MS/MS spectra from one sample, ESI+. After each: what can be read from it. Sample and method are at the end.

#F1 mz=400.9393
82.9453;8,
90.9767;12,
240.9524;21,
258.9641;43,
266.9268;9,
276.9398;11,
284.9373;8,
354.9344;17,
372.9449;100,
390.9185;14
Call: Reads as inorganic or metal-containing ion. Estimated probability 0.80. RT = 35 s

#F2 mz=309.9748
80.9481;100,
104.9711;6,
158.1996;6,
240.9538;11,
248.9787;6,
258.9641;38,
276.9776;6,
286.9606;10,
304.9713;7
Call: Reads as inorganic or metal-containing ion. This scan alone may not settle the call. Estimated probability 0.77. RT = 36 s

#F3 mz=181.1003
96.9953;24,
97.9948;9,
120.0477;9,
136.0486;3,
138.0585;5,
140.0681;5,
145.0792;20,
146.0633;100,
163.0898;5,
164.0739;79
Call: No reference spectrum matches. Formula candidates: C6H17N2O2S+ (63% of fragment height). The first would be C6H16N2O2S as [M+H]+. Under C6H17N2O2S+: main product ions: 164.0739 C6H14NO2S+, 163.0898 C6H15N2OS+, 146.0633 C6H12NOS+, 145.0792 C6H13N2S+, 138.0585 C4H12NO2S+, 120.0477 C4H10NOS+. Precursor loses NH3 to 164.0739, H2O + NH3 to 146.0633, 2 H2O to 145.0792. RT = 36 s

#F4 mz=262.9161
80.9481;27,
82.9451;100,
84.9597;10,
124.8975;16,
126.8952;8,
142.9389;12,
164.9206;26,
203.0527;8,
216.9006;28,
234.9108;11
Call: Reads as inorganic or metal-containing ion. Estimated probability 0.80. RT = 38 s

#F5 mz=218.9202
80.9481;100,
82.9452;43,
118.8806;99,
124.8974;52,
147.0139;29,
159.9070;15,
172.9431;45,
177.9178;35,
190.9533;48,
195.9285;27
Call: Reads as inorganic or metal-containing ion. Estimated probability 0.80. RT = 38 s

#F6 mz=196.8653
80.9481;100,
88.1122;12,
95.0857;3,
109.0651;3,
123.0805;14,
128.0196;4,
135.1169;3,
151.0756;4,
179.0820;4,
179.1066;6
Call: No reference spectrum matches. No confident formula. RT = 39 s

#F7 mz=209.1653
91.0543;3,
105.0700;3,
106.0733;6,
119.0493;16,
133.0649;2,
134.0681;6,
151.0755;8,
152.0789;20,
164.0788;3,
164.1072;100 = C10H14NO+ (C2H7N lost)
Call: C12H21N2O+; most likely C12H20N2O as [M+H]+. No structure assigned. Estimated probability 0.88. RT = 41 s.
Structure candidates for C12H20N2O [M+H]+, most likely first: 11% 2,6-bis[(dimethylamino)methyl]phenol, CN(C)Cc1cccc(CN(C)C)c1O; 5% 2,4-bis[(dimethylamino)methyl]phenol, CN(C)Cc1ccc(O)c(CN(C)C)c1; 84% none of these

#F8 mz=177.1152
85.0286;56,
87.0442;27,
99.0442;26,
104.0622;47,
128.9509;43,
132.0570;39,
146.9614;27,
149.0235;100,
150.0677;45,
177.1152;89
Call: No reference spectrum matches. No confident formula. Precursor loses C2H7N to 132.0570. RT = 52 s

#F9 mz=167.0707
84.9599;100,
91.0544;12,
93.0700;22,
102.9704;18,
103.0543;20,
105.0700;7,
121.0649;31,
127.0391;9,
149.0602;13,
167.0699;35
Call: Ion formula C9H11O3+; adduct and structure open. RT = 56 s

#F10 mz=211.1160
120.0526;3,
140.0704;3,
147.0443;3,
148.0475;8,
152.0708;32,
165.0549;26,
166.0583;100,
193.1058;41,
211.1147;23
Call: Ion formula C11H16NO3+; adduct and structure open. The selected precursor is its M+1 isotope peak. RT = 90 s

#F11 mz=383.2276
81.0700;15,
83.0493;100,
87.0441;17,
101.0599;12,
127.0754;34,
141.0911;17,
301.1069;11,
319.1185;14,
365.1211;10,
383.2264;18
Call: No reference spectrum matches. Formula candidates: C17H35O9+ (58% of fragment height). Small ions: 141.0911 C8H13O2+, 127.0754 C7H11O2+, 101.0599 C5H9O2+, 87.0441 C4H7O2+, 83.0493 C5H7O+, 81.0700 C6H9+. RT = 236 s

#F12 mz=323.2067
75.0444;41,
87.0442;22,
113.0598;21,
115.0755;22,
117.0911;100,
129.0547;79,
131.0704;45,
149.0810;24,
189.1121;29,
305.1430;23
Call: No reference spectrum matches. Formula candidates: C15H31O7+ (76% of fragment height). Small ions: 149.0810 C6H13O4+, 131.0704 C6H11O3+, 117.0911 C6H13O2+, 115.0755 C6H11O2+, 113.0598 C6H9O2+, 87.0442 C4H7O2+, 75.0444 C3H7O2+. RT = 257 s

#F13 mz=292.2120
97.0649;14 = C6H9O+ (C8H21NO4 lost),
100.0759;10 = C5H10NO+ (C9H20O4 lost),
115.0755;100 = C6H11O2+ (C8H19NO3 lost),
122.0605;7 = C7H8NO+ (C7H22O4 lost),
133.0860;7 = C6H13O3+ (C8H17NO2 lost),
232.0987;7,
246.1115;10,
274.1088;18,
274.1444;16,
274.1805;9
Call: Ion formula probably C14H30NO5+. Estimated probability 0.59. RT = 271 s

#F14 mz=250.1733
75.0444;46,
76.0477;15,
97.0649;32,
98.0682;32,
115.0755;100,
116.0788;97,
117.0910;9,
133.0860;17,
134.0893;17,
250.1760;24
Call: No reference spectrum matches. No confident formula. RT = 274 s

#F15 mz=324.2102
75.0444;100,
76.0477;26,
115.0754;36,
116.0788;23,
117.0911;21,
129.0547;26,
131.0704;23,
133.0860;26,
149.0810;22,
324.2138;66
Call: Ion formula probably C15H31O7+. The selected precursor is its M+1 isotope peak. Estimated probability 0.76. RT = 276 s

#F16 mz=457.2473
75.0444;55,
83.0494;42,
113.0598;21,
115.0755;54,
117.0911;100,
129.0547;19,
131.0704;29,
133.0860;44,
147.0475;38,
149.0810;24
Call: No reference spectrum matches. Formula candidates: C20H41O9S+ (100% of fragment height). Small ions: 149.0810 C6H13O4+, 133.0860 C6H13O3+, 131.0704 C6H11O3+, 129.0547 C6H9O3+, 117.0911 C6H13O2+, 115.0755 C6H11O2+, 113.0598 C6H9O2+, 83.0494 C5H7O+, 75.0444 C3H7O2+. RT = 315 s

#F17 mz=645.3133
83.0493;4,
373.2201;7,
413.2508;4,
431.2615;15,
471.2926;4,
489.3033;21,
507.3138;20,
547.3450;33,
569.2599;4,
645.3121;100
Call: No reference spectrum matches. Formula candidates: C32H53O9S2+ (100% of fragment height). Small ions: 83.0493 C5H7O+. RT = 321 s

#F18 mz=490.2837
115.0754;10 = C6H11O2+,
133.0648;15 = C9H9O+,
135.0805;24 = C9H11O+,
151.0755;21 = C9H11O2+,
165.0370;8 = C9H9OS+,
178.1227;100 = C11H16NO+,
208.1333;74 = C12H18NO2+,
267.1592;8 = C15H23O4+,
458.2571;23 = C23H40NO6S+ (CH4O lost),
490.2877;7 = precursor
Call: Ion formula probably C24H44NO7S+. Estimated probability 0.53. RT = 325 s

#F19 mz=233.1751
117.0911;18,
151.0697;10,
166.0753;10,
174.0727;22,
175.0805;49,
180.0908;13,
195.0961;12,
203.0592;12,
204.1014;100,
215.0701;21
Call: Ion formula probably C12H25O4+. This ion alone may not settle the call. RT = 331 s

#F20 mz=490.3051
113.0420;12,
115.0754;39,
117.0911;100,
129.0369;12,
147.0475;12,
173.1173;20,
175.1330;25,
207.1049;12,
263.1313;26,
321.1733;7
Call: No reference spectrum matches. No confident formula. Small ions: 173.1173 C9H17O3+, 117.0911 C6H13O2+, 115.0754 C6H11O2+. RT = 340 s

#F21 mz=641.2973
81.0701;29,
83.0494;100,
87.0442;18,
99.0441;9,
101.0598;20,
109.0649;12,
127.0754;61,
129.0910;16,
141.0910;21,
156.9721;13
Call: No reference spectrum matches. Formula candidates: C35H45O11+ (92% of fragment height). The first would be C35H44O11 as [M+H]+. Under C35H45O11+: fragment formulas: 141.0910 C8H13O2+, 129.0910 C7H13O2+, 127.0754 C7H11O2+, 109.0649 C7H9O+, 101.0598 C5H9O2+, 99.0441 C5H7O2+, 87.0442 C4H7O2+, 83.0494 C5H7O+, 81.0701 C6H9+. RT = 363 s

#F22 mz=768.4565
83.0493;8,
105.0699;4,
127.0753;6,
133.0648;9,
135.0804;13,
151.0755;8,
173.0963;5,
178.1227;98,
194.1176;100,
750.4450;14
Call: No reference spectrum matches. No confident formula. Precursor loses H2O to 750.4450. Small ions: 135.0804 C9H11O+, 127.0753 C7H11O2+, 83.0493 C5H7O+. RT = 372 s

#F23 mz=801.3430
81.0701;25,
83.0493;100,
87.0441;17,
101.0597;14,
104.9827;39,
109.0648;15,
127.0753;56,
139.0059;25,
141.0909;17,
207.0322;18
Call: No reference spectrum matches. No confident formula. Small ions: 141.0909 C8H13O2+, 127.0753 C7H11O2+, 109.0648 C7H9O+, 101.0597 C5H9O2+, 87.0441 C4H7O2+, 83.0493 C5H7O+, 81.0701 C6H9+. RT = 405 s

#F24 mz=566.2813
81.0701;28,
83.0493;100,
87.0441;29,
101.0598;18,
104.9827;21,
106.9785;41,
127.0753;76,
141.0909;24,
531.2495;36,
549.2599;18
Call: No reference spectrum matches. No confident formula. Small ions: 141.0909 C8H13O2+, 127.0753 C7H11O2+, 101.0598 C5H9O2+, 87.0441 C4H7O2+, 83.0493 C5H7O+, 81.0701 C6H9+. RT = 407 s

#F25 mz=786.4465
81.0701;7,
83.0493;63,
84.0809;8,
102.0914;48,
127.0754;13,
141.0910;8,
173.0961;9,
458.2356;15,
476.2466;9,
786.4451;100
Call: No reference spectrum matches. No confident formula. Small ions: 141.0910 C8H13O2+, 127.0754 C7H11O2+, 102.0914 C5H12NO+, 84.0809 C5H10N+, 83.0493 C5H7O+, 81.0701 C6H9+. RT = 419 s

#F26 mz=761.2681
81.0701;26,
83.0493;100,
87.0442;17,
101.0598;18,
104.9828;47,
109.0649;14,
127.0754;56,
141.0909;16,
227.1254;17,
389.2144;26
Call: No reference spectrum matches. No confident formula. Small ions: 141.0909 C8H13O2+, 127.0754 C7H11O2+, 109.0649 C7H9O+, 101.0598 C5H9O2+, 87.0442 C4H7O2+, 83.0493 C5H7O+, 81.0701 C6H9+. RT = 420 s

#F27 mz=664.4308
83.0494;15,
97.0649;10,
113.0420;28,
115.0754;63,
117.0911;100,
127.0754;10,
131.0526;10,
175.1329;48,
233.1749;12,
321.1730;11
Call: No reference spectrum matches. No confident formula. Small ions: 127.0754 C7H11O2+, 117.0911 C6H13O2+, 115.0754 C6H11O2+, 97.0649 C6H9O+, 83.0494 C5H7O+. RT = 447 s

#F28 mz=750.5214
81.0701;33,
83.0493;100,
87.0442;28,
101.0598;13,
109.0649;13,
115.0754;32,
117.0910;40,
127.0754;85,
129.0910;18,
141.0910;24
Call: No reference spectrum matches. Formula candidates: C48H68N3O4+ (100% of fragment height). Small ions: 141.0910 C8H13O2+, 129.0910 C7H13O2+, 127.0754 C7H11O2+, 117.0910 C6H13O2+, 115.0754 C6H11O2+, 109.0649 C7H9O+, 101.0598 C5H9O2+, 87.0442 C4H7O2+, 83.0493 C5H7O+, 81.0701 C6H9+. RT = 453 s

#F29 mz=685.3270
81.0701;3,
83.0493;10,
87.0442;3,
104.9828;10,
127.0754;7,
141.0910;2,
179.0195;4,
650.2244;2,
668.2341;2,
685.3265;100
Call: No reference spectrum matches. Formula candidates: C39H49N4O3S2+ (82% of fragment height). Small ions: 141.0910 C8H13O2+, 127.0754 C7H11O2+, 87.0442 C4H7O2+, 83.0493 C5H7O+, 81.0701 C6H9+. RT = 458 s

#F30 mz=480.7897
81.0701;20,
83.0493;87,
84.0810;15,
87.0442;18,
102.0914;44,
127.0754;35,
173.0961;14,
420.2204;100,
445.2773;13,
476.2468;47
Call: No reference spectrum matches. No confident formula. Small ions: 127.0754 C7H11O2+, 102.0914 C5H12NO+, 87.0442 C4H7O2+, 84.0810 C5H10N+, 83.0493 C5H7O+, 81.0701 C6H9+. RT = 479 s

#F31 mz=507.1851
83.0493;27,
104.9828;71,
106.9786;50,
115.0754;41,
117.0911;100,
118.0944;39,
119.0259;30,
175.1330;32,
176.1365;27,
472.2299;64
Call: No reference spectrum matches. No confident formula. Small ions: 117.0911 C6H13O2+, 115.0754 C6H11O2+, 83.0493 C5H7O+. RT = 493 s

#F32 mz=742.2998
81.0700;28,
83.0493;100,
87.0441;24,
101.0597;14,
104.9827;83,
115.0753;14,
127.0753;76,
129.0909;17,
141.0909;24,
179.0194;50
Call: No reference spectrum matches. Formula candidates: C43H45NNaO9+ (96% of fragment height); C41H48N3O6S2+ (100% of fragment height). Small ions: 141.0909 C8H13O2+, 129.0909 C7H13O2+, 127.0753 C7H11O2+, 115.0753 C6H11O2+, 101.0597 C5H9O2+, 87.0441 C4H7O2+, 83.0493 C5H7O+, 81.0700 C6H9+. RT = 495 s

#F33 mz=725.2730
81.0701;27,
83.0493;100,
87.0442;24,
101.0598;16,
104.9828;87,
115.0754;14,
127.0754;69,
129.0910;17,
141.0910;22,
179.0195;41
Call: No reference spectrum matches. Formula candidates: C28H53O17S2+ (100% of fragment height). Small ions: 141.0910 C8H13O2+, 129.0910 C7H13O2+, 127.0754 C7H11O2+, 115.0754 C6H11O2+, 101.0598 C5H9O2+, 87.0442 C4H7O2+, 83.0493 C5H7O+, 81.0701 C6H9+. RT = 495 s

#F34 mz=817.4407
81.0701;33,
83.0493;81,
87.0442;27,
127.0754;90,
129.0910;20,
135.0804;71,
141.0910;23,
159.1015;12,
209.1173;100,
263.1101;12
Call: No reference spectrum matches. No confident formula. Small ions: 159.1015 C8H15O3+, 141.0910 C8H13O2+, 135.0804 C9H11O+, 129.0910 C7H13O2+, 127.0754 C7H11O2+, 87.0442 C4H7O2+, 83.0493 C5H7O+, 81.0701 C6H9+. RT = 500 s

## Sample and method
Source given for the study: environmental samples
Instrument: Q Exactive
Preparation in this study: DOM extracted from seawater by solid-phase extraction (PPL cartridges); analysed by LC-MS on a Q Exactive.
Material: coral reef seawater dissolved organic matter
Setting: coral reef
Extract: solid-phase extraction (PPL)
Method: Q Exactive LC-MS
Project: DOM - Curacao Coral Reef
Keywords: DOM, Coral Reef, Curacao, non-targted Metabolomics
